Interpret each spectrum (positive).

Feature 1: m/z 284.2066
89.0602 587 C4H9O2+
133.0860 536
134.0893 41
151.0964 48 C6H15O4+
177.1120 89
195.1228 44 C8H19O5+
239.1487 999 C10H23O6+
240.1522 141
What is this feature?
[M+NH4]+ of C12H26O6; best candidate, uncertain: 3,6,9,12,15-Pentaoxaheptadecan-1-ol, CCOCCOCCOCCOCCOCCO. Likely class: Organooxygen compounds. Estimated probability 0.55. RT 1.0 min.
Chance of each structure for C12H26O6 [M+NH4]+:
  3,6,9,12,15-Pentaoxaheptadecan-1-ol, CCOCCOCCOCCOCCOCCO, p=0.55
  something else, p=0.45

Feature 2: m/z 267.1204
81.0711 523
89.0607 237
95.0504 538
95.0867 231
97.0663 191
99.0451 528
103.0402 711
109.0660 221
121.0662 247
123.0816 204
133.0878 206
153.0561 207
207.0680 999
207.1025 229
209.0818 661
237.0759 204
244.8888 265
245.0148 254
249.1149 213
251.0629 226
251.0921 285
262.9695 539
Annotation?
Not annotated. RT 1.1 min.

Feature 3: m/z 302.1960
81.0705 72 C6H9+
102.0918 999 C5H12NO+
103.0951 62
123.0444 62 C7H7O2+
123.1170 289 C9H15+
137.0597 88 C8H9O2+
151.0391 136 C8H7O3+
302.1958 833 precursor
Annotation?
Likely CC1(C)CC(OC(=O)CCC(=O)O)CC(C)(C)N1CCO (C15H27NO5, [M+H]+). Estimated probability 0.71. RT 1.0 min.
Chance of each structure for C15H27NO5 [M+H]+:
  CC1(C)CC(OC(=O)CCC(=O)O)CC(C)(C)N1CCO, p=0.71
  something else, p=0.29

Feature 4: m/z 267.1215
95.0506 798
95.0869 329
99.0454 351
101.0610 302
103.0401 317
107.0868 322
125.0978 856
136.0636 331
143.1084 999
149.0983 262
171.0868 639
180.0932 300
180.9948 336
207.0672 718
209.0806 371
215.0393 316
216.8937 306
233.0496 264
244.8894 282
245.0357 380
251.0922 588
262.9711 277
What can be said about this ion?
Unassigned. RT 1.0 min.

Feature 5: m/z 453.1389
123.0442 545 C7H7O2+
124.0484 51
139.0389 999 C7H7O3+
140.0441 96
147.0460 152
165.0546 261 C9H9O3+
207.0683 68
261.1352 65
291.0860 313 C15H15O6+
292.0927 51
What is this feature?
[M+H]+ of C21H24O11; a weak lead is Catechin 7-O-glucopyranoside, OCC1OC(Oc2cc(O)c3c(c2)OC(c2ccc(O)c(O)c2)C(O)C3)C(O)C(O)C1O or something close to it. Likely class: Flavonoids. Estimated probability 0.50. RT 1.1 min.
Chance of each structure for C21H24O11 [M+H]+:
  Catechin 7-O-glucopyranoside, OCC1OC(Oc2cc(O)c3c(c2)OC(c2ccc(O)c(O)c2)C(O)C3)C(O)C(O)C1O, p=0.50
  Catechin-5-O-glucoside, OCC1OC(Oc2cc(O)cc3c2CC(O)C(c2ccc(O)c(O)c2)O3)C(O)C(O)C1O, p=0.17
  Catechin 4'-O-glucopyranoside, OCC1OC(Oc2ccc(C3Oc4cc(O)cc(O)c4CC3O)cc2O)C(O)C(O)C1O, p=0.07
  Catechin 3'-glucoside, OCC1OC(Oc2cc(C3Oc4cc(O)cc(O)c4CC3O)ccc2O)C(O)C(O)C1O, p=0.05
  something else, p=0.21

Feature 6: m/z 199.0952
83.0861 65 C6H11+
93.0703 42 C7H9+
95.0496 310 C6H7O+
98.9846 101
101.0965 92 C6H13O+
123.0442 190 C7H7O2+
128.9507 48
135.0806 44 C9H11O+
139.0752 42 C8H11O2+
140.0468 999 C7H8O3+•
141.0498 89
153.0912 60 C9H13O2+
155.0702 276 C8H11O3+
181.0495 70
181.0854 57 C10H13O3+
199.0942 107
What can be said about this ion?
Ion formula probably C10H15O4+. This scan alone may not settle the call. Estimated probability 0.79. RT 1.1 min.

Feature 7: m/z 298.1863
87.0446 818 C4H7O2+
89.0604 698 C4H9O2+
95.0502 79 C6H7O+
97.0658 77 C6H9O+
103.0395 897 C4H7O3+
114.0918 503
121.0876 295
131.0708 462 C6H11O3+
133.0860 731
136.0633 271
136.0748 90
151.0982 67
187.0290 182
207.1258 646 C12H17NO2+•
235.1212 346
239.1525 324
253.1289 999 C10H21O7+
254.1346 115
265.0085 126
281.1076 106
281.1413 264
282.1439 75
Which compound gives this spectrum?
Ion formula probably C12H28NO7+. Estimated probability 0.59. RT 1.1 min.

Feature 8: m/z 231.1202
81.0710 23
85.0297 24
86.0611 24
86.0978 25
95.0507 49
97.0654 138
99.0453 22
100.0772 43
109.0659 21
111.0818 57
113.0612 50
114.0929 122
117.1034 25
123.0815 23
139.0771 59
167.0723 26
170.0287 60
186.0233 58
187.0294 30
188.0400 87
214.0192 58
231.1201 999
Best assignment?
Not annotated. RT 1.1 min.

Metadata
Organism: Homo sapiens
Mass spectrometer: Q Exactive
Preparation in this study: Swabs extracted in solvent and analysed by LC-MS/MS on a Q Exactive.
Sample metadata: material: skin swab; area: right
Title: MS Group 3 through 3
